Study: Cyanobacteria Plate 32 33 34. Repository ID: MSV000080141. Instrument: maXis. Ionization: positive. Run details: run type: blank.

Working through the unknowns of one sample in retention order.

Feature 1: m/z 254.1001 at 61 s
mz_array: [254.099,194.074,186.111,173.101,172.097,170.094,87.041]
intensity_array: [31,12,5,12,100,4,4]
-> Ion C10H17NNaO5+, likely [M+Na]+ of C10H17NO5; structure open. This scan alone may not settle the call.
Candidates for C10H17NO5 [M+Na]+, with the chance of each: 2-[acetyl(2-acetyloxyethyl)amino]ethyl acetate, CC(=O)OCCN(CCOC(C)=O)C(C)=O: 0.33; none of these: 0.67
Fragment ions: 172.097 = C8H14NO3+ (C2H3NaO2 lost); 186.111 = C9H16NO3+ (CHNaO2 lost); 254.099 = C10H17NNaO5+ precursor

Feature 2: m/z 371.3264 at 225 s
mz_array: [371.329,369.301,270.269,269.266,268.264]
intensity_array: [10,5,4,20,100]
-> Ion formula probably C21H43N2O3+.
Fragment ions: 268.264 = C17H34NO+ (C4H9NO2 lost); 371.329 = C21H43N2O3+ precursor

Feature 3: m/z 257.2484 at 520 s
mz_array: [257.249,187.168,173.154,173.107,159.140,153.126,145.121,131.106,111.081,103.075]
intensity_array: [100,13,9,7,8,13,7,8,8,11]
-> Ion C16H33O2+, likely [M+H]+ of C16H32O2; structure open.

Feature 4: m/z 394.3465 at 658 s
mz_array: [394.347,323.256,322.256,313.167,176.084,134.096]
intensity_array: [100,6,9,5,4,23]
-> [M+H]+ of C28H43N, probably DODPA, CC(C)(C)CC(C)(C)c1ccc(Nc2ccc(C(C)(C)CC(C)(C)C)cc2)cc1.

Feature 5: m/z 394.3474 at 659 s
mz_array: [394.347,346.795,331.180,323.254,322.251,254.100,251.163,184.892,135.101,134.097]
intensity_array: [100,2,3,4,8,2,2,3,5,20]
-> Tentatively DODPA, CC(C)(C)CC(C)(C)c1ccc(Nc2ccc(C(C)(C)CC(C)(C)C)cc2)cc1 (C28H43N, [M+H]+). Class: Benzene and substituted derivatives. This scan alone may not settle the call.
Candidates for C28H43N [M+H]+, with the chance of each: DODPA, CC(C)(C)CC(C)(C)c1ccc(Nc2ccc(C(C)(C)CC(C)(C)C)cc2)cc1: 0.55; CCC(C)CC(C)(C)c1ccc(Nc2ccc(C(C)(C)CC(C)(C)C)cc2)cc1: 0.13; CC(C)CCC(C)(C)c1ccc(Nc2ccc(C(C)(C)CC(C)(C)C)cc2)cc1: 0.03; none of these: 0.29
Fragment ions: 134.097 = C9H12N+; 322.251 = C23H32N+ (C5H12 lost); 394.347 = C28H44N+ precursor

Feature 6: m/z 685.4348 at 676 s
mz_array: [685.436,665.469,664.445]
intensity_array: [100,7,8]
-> Ion formula probably C42H63NaO4P+. Another ion of the same compound would help confirm this.

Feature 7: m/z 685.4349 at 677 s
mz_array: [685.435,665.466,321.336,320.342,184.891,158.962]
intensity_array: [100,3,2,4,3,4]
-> Ion formula probably C42H63NaO4P+. Another ion of the same compound would help confirm this.
